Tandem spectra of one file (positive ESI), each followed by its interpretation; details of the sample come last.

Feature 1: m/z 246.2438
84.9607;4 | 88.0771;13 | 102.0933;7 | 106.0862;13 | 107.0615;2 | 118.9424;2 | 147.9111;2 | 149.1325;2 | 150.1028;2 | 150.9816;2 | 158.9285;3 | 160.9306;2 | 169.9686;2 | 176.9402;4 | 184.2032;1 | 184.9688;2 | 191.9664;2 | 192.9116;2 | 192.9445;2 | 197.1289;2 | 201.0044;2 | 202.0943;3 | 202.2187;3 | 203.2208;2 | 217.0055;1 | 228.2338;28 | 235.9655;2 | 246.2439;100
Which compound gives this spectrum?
The ion is C14H32NO2+. This scan alone may not settle the call. RT = 218 s

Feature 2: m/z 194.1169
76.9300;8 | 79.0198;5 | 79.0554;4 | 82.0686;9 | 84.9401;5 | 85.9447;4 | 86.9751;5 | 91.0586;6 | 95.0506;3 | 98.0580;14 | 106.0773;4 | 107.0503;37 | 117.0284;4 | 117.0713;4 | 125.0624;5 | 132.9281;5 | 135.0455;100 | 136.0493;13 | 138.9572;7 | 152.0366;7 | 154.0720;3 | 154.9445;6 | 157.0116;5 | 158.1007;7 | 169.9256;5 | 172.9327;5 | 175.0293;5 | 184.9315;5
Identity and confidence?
Best ion formula, uncertain: C11H16NO2+. RT = 228 s

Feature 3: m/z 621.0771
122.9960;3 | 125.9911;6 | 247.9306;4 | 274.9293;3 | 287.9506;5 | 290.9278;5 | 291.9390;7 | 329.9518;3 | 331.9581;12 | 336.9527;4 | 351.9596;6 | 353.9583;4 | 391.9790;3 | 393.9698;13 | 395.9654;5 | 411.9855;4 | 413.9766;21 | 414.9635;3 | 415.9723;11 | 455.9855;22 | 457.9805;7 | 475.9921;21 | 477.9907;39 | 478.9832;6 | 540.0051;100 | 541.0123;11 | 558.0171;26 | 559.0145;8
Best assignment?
Reads as inorganic or metal-containing ion. RT = 239 s

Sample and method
Instrument: maXis
Method: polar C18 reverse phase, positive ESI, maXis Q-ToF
Run type: blank
Title: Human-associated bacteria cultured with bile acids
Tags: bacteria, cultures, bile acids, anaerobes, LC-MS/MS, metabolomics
